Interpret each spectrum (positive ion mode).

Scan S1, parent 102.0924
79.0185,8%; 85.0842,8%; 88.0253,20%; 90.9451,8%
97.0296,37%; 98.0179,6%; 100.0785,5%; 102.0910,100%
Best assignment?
Tentative composition C5H12NO+. A better scan would help confirm this. Elutes at 45 s.

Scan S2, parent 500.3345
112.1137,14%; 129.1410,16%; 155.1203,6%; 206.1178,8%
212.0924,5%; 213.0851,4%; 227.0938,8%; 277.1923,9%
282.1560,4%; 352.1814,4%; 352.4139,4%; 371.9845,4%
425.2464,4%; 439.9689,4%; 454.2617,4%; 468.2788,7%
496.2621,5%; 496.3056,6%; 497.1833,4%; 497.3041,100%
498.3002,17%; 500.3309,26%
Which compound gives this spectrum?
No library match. Formula: undetermined. By mass alone: 155.1203 C8H15N2O+, 129.1410 C7H17N2+, 112.1137 C7H14N+. Elutes at 140 s.

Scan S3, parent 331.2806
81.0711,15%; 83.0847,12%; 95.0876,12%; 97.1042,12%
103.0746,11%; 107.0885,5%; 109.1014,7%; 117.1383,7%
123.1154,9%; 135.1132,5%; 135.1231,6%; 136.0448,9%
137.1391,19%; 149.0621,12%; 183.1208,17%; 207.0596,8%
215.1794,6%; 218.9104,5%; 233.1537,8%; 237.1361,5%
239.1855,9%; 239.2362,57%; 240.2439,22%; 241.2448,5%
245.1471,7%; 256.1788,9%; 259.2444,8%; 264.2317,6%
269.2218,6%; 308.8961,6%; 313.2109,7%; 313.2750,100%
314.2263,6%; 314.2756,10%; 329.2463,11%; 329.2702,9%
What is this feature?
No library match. Formula: undetermined. By mass alone: 117.1383 C6H17N2+, 95.0876 C7H11+, 83.0847 C6H11+, 81.0711 C6H9+. Elutes at 423 s.

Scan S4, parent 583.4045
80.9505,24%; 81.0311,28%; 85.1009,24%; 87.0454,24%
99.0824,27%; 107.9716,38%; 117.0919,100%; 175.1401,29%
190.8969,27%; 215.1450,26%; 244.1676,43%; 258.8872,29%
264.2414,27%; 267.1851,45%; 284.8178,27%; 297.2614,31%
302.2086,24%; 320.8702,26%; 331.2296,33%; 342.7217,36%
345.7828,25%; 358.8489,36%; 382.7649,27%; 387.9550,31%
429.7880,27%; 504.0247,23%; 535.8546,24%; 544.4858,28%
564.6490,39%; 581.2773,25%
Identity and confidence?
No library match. Formula: undetermined. By mass alone: 99.0824 C6H11O+, 87.0454 C4H7O2+, 85.1009 C6H13+. Elutes at 525 s.

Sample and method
Organism: Homo sapiens
Acquired on: impact
Preparation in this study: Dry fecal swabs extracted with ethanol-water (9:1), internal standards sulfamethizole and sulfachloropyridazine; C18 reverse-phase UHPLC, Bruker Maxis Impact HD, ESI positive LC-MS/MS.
This injection: time: day 24; method: C18 reverse phase, ESI positive, Maxis Impact HD; material: feces; extract: ethanol-water (9:1); clinical group: healthy
Study: Malawi Legume Study
Accession: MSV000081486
